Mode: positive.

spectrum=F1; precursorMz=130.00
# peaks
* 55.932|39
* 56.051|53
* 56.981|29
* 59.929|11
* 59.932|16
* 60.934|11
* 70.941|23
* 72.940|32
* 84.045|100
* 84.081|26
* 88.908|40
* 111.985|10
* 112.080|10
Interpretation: Likely inorganic or metal-containing ion. This scan alone may not settle the call. Eluted at 2.5 min.

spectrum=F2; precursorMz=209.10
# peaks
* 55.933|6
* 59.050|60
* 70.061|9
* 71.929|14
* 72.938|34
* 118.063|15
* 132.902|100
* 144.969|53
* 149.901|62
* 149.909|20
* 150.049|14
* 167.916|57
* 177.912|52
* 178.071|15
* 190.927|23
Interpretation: Likely inorganic or metal-containing ion. Eluted at 2.5 min.

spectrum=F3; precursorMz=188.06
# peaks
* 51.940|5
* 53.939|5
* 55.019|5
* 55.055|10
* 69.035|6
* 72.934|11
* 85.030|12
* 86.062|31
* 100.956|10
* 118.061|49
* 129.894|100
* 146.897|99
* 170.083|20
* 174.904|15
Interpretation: Likely inorganic or metal-containing ion. This scan alone may not settle the call. Eluted at 2.5 min.

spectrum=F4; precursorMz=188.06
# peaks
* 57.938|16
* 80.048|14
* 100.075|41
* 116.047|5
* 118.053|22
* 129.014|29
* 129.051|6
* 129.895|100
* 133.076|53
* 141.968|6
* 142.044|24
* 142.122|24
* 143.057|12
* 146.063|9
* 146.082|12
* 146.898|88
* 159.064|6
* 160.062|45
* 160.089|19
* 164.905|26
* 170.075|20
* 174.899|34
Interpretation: Likely inorganic or metal-containing ion. This scan alone may not settle the call. Eluted at 2.5 min.

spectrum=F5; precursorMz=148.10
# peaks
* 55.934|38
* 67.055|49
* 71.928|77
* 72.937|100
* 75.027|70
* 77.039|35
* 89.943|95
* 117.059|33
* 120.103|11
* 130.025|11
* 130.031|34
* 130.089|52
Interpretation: Likely inorganic or metal-containing ion. This scan alone may not settle the call. Eluted at 2.5 min.

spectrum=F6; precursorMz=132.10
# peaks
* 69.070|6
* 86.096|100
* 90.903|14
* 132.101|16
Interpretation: Fragments with one fitting formula: 86.096 C5H12N+, 69.070 C5H9+. Eluted at 2.5 min.

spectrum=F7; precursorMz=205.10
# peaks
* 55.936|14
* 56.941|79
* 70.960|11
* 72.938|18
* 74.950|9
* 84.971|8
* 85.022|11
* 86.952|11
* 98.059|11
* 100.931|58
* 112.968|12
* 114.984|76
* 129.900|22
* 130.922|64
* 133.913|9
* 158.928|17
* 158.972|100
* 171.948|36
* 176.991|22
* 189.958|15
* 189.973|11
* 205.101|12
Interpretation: Likely inorganic or metal-containing ion. Eluted at 2.5 min.

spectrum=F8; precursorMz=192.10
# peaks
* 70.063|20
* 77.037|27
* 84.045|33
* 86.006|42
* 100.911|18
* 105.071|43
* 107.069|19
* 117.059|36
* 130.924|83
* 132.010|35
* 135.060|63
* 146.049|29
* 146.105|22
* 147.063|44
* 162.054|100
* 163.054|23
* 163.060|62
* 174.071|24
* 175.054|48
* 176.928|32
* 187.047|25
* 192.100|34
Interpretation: Likely inorganic or metal-containing ion. This scan alone may not settle the call. Eluted at 2.5 min.

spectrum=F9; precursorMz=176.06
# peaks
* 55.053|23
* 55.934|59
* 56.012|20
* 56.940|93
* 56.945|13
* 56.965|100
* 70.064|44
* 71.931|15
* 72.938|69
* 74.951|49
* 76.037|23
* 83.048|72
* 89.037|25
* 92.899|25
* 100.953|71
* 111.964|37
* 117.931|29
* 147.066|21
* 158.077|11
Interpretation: Likely inorganic or metal-containing ion. This scan alone may not settle the call. Eluted at 2.5 min.

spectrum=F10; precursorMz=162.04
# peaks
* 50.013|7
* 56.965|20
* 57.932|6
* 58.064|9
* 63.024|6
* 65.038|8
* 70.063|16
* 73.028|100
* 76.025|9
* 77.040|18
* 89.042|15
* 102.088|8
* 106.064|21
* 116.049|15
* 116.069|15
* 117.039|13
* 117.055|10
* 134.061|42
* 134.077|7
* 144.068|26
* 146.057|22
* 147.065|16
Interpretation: Fragments with one fitting formula: 73.028 C3H5O2+. Eluted at 2.5 min.

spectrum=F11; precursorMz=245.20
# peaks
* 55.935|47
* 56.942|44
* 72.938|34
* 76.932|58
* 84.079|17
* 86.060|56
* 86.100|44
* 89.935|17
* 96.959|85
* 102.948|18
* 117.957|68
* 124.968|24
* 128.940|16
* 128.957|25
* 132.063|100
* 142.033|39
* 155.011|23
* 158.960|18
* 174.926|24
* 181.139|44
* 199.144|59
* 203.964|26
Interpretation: Likely inorganic or metal-containing ion. This scan alone may not settle the call. Eluted at 2.5 min.

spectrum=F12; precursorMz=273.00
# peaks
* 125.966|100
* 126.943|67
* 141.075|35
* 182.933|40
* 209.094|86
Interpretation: Likely inorganic or metal-containing ion. This scan alone may not settle the call. Eluted at 2.5 min.

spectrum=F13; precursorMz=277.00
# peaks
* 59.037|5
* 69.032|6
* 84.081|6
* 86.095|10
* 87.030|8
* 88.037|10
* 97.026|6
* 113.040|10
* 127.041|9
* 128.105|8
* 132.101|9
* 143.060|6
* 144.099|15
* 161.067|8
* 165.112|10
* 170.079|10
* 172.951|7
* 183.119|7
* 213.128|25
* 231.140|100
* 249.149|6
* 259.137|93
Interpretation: Likely inorganic or metal-containing ion. This scan alone may not settle the call. Eluted at 2.5 min.

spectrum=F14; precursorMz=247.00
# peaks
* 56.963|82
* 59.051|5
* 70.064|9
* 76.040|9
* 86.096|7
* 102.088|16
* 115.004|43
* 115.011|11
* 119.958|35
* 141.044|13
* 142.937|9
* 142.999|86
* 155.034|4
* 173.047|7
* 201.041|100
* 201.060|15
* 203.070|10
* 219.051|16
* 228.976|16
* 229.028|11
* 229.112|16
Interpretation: Likely inorganic or metal-containing ion. This scan alone may not settle the call. Eluted at 2.5 min.

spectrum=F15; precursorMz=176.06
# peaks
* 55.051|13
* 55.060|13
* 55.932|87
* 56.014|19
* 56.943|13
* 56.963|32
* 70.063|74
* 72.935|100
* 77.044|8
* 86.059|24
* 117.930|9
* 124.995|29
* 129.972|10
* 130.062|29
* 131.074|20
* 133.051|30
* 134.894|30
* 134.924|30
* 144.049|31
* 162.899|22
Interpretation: Likely inorganic or metal-containing ion. This scan alone may not settle the call. Eluted at 2.5 min.

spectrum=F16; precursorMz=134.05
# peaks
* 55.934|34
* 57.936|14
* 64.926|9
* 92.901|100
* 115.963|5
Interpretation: Likely inorganic or metal-containing ion. Eluted at 2.5 min.

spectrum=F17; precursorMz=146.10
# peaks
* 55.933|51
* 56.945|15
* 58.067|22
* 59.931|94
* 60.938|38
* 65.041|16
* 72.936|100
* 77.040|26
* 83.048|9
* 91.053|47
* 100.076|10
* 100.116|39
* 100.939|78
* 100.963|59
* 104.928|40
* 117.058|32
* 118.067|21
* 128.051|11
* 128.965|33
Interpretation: Likely inorganic or metal-containing ion. This scan alone may not settle the call. Eluted at 2.5 min.

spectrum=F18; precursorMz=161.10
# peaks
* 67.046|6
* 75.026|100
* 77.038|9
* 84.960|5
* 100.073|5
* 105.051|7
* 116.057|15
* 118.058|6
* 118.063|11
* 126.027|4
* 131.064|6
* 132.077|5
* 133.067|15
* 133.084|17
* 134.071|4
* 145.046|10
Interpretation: Likely inorganic or metal-containing ion. This scan alone may not settle the call. Eluted at 2.5 min.

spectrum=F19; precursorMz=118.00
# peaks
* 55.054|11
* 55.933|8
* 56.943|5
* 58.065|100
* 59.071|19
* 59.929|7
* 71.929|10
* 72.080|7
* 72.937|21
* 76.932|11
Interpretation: Likely inorganic or metal-containing ion. This scan alone may not settle the call. Eluted at 2.5 min.

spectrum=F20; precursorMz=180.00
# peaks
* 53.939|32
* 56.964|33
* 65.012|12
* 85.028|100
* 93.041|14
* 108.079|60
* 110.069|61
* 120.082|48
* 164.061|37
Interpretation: Likely inorganic or metal-containing ion. This scan alone may not settle the call. Eluted at 2.5 min.

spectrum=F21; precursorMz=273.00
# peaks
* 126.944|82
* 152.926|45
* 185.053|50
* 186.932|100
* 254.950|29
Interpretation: Likely inorganic or metal-containing ion. This scan alone may not settle the call. Eluted at 2.5 min.

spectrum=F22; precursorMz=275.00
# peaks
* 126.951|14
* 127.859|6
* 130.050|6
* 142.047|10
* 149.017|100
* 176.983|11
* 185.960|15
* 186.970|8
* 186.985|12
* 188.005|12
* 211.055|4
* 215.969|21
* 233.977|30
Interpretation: Likely inorganic or metal-containing ion. This scan alone may not settle the call. Eluted at 2.5 min.

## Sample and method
Organism: Mus musculus
Instrument: ABI Sciex 5600 TripleTOF
Study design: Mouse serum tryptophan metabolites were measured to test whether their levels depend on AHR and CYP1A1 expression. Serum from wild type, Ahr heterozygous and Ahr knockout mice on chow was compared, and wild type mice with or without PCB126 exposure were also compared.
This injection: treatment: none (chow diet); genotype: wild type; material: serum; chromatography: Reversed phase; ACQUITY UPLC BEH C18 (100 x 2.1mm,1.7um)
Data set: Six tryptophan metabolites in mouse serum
